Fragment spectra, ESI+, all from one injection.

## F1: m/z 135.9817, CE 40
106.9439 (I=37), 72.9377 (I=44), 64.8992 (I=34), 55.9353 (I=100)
Likely inorganic or metal-containing ion. Estimated probability 0.65. The spectrum may be mixed. It comes off at 2.8 min.

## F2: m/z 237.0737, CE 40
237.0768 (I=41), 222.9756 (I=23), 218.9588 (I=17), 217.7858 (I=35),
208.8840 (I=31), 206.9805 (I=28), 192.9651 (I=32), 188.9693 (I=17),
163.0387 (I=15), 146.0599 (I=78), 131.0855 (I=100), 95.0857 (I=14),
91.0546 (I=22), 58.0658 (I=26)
Low-mass fragments fit 95.0857 C7H11+, 91.0546 C7H7+, 58.0658 C3H8N+. Commonly read as 91.0546 (benzyl or tropylium), though other structures fit. Formula: undetermined. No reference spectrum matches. The spectrum may be mixed. It comes off at 2.8 min.

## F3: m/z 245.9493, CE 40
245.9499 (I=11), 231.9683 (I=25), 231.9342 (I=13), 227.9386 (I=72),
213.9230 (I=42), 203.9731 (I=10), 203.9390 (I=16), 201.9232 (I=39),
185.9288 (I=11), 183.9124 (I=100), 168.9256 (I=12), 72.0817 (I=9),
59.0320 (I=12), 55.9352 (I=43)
Likely inorganic or metal-containing ion. Estimated probability 0.80. The spectrum may be mixed. It comes off at 2.8 min.

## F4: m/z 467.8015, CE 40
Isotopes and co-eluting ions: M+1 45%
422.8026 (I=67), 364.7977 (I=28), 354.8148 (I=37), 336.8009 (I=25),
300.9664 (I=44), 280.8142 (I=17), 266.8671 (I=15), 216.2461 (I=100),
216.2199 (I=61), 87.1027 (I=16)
Likely inorganic or metal-containing ion. Estimated probability 0.65. It comes off at 2.8 min.

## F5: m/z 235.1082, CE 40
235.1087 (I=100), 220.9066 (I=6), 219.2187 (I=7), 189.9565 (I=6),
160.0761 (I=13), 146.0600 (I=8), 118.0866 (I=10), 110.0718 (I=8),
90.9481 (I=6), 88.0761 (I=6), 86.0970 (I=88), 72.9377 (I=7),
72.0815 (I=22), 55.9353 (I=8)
Best ion formula, uncertain: C12H15N2O3+. A better scan would help confirm this. The spectrum may be mixed. It comes off at 2.8 min.

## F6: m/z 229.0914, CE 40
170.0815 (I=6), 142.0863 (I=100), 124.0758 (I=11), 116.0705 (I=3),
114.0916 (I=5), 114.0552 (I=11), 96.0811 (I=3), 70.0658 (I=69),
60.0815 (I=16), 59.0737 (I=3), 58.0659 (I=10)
Low-mass fragments fit 114.0552 C5H8NO2+. Formula: undetermined. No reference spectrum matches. The spectrum may be mixed. It comes off at 2.8 min.

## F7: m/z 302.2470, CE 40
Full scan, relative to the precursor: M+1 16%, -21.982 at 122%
302.2475 (I=100) = C20H32NO+ precursor, 220.1700 (I=10) = C14H22NO+, 192.1746 (I=5) = C13H22N+, 164.1073 (I=17) = C10H14NO+,
108.1251 (I=5), 97.0288 (I=5), 55.9351 (I=6)
Best ion formula, uncertain: C20H32NO+. Estimated probability 0.66. It comes off at 2.8 min.

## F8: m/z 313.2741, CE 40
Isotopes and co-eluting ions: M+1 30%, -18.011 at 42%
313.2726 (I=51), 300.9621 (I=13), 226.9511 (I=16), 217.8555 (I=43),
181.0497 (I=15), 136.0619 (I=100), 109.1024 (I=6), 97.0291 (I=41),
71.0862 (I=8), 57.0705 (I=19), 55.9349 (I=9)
Low-mass fragments fit 97.0291 C5H5O2+, 71.0862 C5H11+, 57.0705 C4H9+. Formula: undetermined. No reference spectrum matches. It comes off at 2.8 min.

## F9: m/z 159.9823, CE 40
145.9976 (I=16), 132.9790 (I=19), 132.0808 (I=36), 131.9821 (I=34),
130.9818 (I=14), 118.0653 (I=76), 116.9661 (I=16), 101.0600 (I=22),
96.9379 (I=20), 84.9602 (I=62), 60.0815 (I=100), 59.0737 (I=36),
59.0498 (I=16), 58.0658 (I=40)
Formula: undetermined. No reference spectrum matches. The spectrum may be mixed. It comes off at 2.8 min.

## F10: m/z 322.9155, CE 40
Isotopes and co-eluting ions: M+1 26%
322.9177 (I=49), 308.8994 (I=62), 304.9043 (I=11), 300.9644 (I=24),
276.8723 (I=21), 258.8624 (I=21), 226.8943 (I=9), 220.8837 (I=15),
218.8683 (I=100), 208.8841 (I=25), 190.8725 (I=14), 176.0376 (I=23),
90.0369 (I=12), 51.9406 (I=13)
Likely inorganic or metal-containing ion. Estimated probability 0.80. It comes off at 2.8 min.

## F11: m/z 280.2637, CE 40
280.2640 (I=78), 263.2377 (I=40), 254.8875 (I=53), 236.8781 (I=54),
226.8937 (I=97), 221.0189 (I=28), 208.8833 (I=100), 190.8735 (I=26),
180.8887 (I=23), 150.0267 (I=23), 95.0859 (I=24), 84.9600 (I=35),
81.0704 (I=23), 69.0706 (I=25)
Best ion formula, uncertain: C18H34NO+. This spectrum alone may not be enough to confirm it. Some main peaks are unassigned, so the spectrum may be mixed. The spectrum may be mixed. It comes off at 2.8 min.

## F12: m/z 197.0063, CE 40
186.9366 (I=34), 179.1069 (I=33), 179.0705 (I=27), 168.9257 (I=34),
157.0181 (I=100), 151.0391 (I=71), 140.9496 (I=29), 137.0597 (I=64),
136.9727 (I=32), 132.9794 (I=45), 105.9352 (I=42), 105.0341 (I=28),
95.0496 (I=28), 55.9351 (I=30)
Formula: undetermined. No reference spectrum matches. The spectrum may be mixed. It comes off at 2.8 min.

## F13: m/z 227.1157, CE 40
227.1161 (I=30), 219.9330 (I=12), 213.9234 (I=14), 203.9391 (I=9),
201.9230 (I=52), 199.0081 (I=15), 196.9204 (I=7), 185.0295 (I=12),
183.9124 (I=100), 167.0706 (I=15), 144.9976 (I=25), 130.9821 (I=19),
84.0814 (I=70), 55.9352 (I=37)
The ion is C12H16N2NaO+. This ion alone may not settle the call. Some main peaks are unassigned, so the spectrum may be mixed. The spectrum may be mixed. It comes off at 2.8 min.

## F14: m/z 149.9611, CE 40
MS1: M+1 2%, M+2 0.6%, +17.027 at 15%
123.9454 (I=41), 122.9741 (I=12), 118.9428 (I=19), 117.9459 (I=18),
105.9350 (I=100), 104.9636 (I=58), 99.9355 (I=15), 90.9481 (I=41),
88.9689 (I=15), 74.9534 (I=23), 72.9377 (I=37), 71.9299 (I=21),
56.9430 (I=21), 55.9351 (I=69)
Likely inorganic or metal-containing ion. Estimated probability 0.80. It comes off at 2.8 min.

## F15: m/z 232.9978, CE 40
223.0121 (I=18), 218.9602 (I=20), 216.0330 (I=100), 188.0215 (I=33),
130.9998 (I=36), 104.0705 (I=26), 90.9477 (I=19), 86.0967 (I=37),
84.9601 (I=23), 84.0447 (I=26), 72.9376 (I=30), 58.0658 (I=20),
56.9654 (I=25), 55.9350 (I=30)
Low-mass fragments fit 84.0447 C4H6NO+. Commonly read as 84.0447 (glutamate or glutamine fragment), though other structures fit. Formula: undetermined. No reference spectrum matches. The spectrum may be mixed. It comes off at 2.8 min.

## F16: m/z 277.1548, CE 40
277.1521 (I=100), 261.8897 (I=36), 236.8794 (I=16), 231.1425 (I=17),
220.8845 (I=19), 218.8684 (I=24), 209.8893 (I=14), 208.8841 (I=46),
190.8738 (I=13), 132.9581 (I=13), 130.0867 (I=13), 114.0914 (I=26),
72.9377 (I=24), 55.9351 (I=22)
Likely inorganic or metal-containing ion. A better scan would help confirm this. Estimated probability 0.78. The spectrum may be mixed. It comes off at 2.7 min.

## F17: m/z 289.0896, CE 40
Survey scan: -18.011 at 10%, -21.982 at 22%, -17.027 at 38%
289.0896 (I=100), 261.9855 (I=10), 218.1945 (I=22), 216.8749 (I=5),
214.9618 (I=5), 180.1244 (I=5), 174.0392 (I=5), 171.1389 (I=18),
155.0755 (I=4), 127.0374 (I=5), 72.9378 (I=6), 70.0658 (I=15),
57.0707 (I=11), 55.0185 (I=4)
Mass differences fit C6H10O5 to 127.0374. Low-mass fragments fit 70.0658 C4H8N+, 55.0185 C3H3O+. Commonly read as 70.0658 (proline immonium), though other structures fit. Formula: undetermined. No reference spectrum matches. It comes off at 2.7 min.

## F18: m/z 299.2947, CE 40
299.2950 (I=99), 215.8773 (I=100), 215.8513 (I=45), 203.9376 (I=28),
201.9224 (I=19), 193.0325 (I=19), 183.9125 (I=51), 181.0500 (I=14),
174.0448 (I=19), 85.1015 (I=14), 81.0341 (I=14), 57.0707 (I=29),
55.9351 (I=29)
Best ion formula, uncertain: C19H39O2+. A better scan would help confirm this. Some main peaks are unassigned, so the spectrum may be mixed. The spectrum may be mixed. It comes off at 2.8 min.

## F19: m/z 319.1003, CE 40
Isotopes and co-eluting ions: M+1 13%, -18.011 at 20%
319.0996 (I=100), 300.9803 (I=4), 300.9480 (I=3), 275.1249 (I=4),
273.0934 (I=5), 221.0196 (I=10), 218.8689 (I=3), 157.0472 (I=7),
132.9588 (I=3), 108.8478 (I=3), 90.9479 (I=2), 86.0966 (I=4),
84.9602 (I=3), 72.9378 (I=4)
Mass differences fit C6H10O5 to 157.0472. Low-mass fragments fit 86.0966 C5H12N+. Commonly read as 86.0966 (leucine or isoleucine immonium), though other structures fit. Formula: undetermined. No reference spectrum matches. It comes off at 2.8 min.

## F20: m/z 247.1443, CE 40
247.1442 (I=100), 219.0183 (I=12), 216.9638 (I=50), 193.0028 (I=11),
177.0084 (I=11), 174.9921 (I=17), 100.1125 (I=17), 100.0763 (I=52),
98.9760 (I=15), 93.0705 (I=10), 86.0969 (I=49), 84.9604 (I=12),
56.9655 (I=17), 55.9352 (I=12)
Best ion formula, uncertain: C14H19N2O2+. The spectrum may be mixed. It comes off at 2.7 min.

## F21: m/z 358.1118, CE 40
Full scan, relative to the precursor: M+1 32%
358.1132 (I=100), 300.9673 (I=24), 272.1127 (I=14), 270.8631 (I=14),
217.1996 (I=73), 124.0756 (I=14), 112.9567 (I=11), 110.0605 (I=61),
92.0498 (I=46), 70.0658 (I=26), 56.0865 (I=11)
Mass differences fit C3H2O3 to 272.1127. Low-mass fragments fit 110.0605 C6H8NO+, 92.0498 C6H6N+, 70.0658 C4H8N+. Commonly read as 70.0658 (proline immonium), though other structures fit. Formula: undetermined. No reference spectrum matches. It comes off at 2.8 min.

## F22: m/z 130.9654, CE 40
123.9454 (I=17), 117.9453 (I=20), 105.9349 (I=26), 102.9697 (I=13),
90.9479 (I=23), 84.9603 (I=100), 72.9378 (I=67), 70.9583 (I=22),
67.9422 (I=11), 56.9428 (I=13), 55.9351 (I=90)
Likely inorganic or metal-containing ion. Estimated probability 0.80. The spectrum may be mixed. It comes off at 2.7 min.

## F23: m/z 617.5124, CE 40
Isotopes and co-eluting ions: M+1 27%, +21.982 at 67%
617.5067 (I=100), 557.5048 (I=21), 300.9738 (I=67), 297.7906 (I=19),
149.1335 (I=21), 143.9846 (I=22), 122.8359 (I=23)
Likely inorganic or metal-containing ion. Estimated probability 0.65. It comes off at 2.7 min.

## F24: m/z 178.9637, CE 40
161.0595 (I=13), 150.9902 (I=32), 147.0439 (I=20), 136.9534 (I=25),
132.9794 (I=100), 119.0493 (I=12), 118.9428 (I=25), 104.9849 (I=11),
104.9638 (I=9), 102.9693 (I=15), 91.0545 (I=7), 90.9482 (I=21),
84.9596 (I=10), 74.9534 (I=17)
Likely inorganic or metal-containing ion. Estimated probability 0.80. The spectrum may be mixed. It comes off at 2.8 min.

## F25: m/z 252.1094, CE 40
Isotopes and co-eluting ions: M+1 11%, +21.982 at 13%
252.1095 (I=6) = C10H14N5O3+ precursor, 237.9086 (I=2), 234.0635 (I=1), 222.8849 (I=2),
192.0524 (I=3), 188.0583 (I=2), 162.0774 (I=8) = C7H8N5+, 137.0651 (I=2),
136.0618 (I=100) = C5H6N5+, 117.0549 (I=4) = C5H9O3+, 104.1074 (I=3), 99.0445 (I=2),
90.0916 (I=2), 55.9351 (I=1)
Tentatively Deoxyadenosine, Nc1ncnc2c1ncn2C1CC(O)C(CO)O1 (C10H13N5O3, [M+H]+). Estimated probability 0.54. It comes off at 2.7 min.
Ranked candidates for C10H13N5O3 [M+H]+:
Deoxyadenosine, Nc1ncnc2c1ncn2C1CC(O)C(CO)O1, p=0.54
5'-deoxyadenosine, CC1OC(n2cnc3c(N)ncnc32)C(O)C1O, p=0.05
other, p=0.41

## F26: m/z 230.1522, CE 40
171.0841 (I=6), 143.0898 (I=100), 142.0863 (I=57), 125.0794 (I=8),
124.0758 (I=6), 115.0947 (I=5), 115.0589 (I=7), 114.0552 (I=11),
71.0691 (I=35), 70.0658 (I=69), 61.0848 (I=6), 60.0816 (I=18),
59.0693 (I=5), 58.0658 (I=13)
Low-mass fragments fit 124.0758 C7H10NO+, 114.0552 C5H8NO2+, 70.0658 C4H8N+, 60.0816 C3H10N+, 58.0658 C3H8N+. Commonly read as 70.0658 (proline immonium), though other structures fit. Formula: undetermined. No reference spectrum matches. The spectrum may be mixed. It comes off at 2.7 min.

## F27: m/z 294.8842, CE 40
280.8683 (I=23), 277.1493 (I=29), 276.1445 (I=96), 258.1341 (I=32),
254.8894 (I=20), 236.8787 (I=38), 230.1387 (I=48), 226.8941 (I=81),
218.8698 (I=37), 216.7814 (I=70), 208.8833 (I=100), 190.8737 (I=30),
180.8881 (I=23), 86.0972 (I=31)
Probably not a sample metabolite as such: iron adduct ion, Fe2C4H7O8+. Estimated probability 0.70. The spectrum may be mixed. It comes off at 2.7 min.

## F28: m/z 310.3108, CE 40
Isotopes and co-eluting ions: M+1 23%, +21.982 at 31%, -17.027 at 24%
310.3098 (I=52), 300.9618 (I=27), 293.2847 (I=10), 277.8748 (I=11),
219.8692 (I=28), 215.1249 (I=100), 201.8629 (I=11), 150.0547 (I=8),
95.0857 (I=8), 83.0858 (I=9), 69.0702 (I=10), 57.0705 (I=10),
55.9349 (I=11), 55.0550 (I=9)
Best ion formula, uncertain: C20H40NO+. A better scan would help confirm this. Some main peaks are unassigned, so the spectrum may be mixed. It comes off at 2.8 min.

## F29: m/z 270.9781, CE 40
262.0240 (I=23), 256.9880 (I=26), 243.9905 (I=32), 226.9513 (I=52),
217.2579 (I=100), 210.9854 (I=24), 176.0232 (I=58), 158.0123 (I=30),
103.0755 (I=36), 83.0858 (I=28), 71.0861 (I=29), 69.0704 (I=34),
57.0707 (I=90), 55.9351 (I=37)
Low-mass fragments fit 69.0704 C5H9+, 57.0707 C4H9+. Formula: undetermined. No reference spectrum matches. The spectrum may be mixed. It comes off at 2.7 min.

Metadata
Organism: Triticum aestivum
Instrument: Thermo Q Exactive HF-X Orbitrap
Material: grain
Strain: Zhoumai 22
Extract: 80% methanol
Method: positive polarity, C18
Run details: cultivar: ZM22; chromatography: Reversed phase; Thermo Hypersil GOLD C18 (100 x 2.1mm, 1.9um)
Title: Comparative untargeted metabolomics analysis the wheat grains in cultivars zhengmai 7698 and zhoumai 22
